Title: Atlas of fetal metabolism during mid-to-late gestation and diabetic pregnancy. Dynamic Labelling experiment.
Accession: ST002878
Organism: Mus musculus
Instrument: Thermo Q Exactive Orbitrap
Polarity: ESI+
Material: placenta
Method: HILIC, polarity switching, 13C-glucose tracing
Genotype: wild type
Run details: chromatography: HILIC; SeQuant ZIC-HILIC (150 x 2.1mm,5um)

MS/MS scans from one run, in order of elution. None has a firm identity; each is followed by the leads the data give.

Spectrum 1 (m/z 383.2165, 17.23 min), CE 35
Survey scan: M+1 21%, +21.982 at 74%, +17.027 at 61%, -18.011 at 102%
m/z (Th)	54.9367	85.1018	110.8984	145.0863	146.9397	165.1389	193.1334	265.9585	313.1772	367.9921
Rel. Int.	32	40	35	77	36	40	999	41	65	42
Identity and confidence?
Tentative formulas, best first: C19H31N2O6+ (67% of fragment height). If right, neutral C19H30N2O6, [M+H]+. Under C19H31N2O6+: assigned ions: 313.1772 C15H25N2O5+, 193.1334 C11H17N2O+, 145.0863 C7H13O3+, 85.1018 C6H13+.

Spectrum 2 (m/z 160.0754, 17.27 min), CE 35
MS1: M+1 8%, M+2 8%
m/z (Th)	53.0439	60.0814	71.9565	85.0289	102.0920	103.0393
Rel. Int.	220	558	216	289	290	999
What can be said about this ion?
Small ions: 85.0289 C4H5O2+.

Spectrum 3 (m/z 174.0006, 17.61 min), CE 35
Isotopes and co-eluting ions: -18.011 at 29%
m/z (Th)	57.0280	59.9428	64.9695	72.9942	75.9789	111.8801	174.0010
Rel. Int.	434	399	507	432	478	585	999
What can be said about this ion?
Likely inorganic or metal-containing ion.

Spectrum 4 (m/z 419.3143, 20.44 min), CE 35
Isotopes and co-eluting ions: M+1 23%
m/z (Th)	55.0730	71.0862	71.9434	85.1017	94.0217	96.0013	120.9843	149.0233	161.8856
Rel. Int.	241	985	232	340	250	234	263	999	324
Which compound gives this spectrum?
[M+H]+ of C26H42O4; best candidate, uncertain: Maxacalcitol, C=C1C(=CC=C2CCCC3(C)C2CCC3C(C)OCCC(C)(C)O)CC(O)CC1O. Class: Benzene and substituted derivatives.
Structure candidates for C26H42O4 [M+H]+, most likely first: Maxacalcitol, C=C1C(=CC=C2CCCC3(C)C2CCC3C(C)OCCC(C)(C)O)CC(O)CC1O (0.55); Diisononyl phthalate, CC(C)CCCCCCOC(=O)c1ccccc1C(=O)OCCCCCCC(C)C (0.10); Octyl decyl phthalate, CCCCCCCCCCOC(=O)c1ccccc1C(=O)OCCCCCCCC (0.06); Dinonyl phthalate, CCCCCCCCCOC(=O)c1ccccc1C(=O)OCCCCCCCCC (0.03); something else (0.26)
Annotated peaks: m/z 71.0862 C5H11+; m/z 85.1017 C6H13+; m/z 149.0233 C8H5O3+

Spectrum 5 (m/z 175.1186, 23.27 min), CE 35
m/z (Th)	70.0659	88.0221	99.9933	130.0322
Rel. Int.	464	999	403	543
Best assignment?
Best ion formula, uncertain: C6H15N4O2+. Much of the strong signal is not assigned to this ion. The spectrum may be mixed.

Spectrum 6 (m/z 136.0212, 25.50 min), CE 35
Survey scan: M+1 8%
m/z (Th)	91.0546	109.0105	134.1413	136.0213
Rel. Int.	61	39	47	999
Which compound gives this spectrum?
Best ion formula, uncertain: C7H6NS+.

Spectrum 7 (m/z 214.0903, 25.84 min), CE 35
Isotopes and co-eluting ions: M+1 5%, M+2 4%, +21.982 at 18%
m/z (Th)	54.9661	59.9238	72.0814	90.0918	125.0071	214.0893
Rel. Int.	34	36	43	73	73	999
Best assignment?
Best ion formula, uncertain: C7H18NO4S+. What was isolated is the M+2 isotope of that ion.

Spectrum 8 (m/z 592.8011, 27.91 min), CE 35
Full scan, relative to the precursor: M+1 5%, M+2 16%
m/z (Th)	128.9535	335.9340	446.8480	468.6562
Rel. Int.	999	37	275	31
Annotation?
Likely inorganic or metal-containing ion.
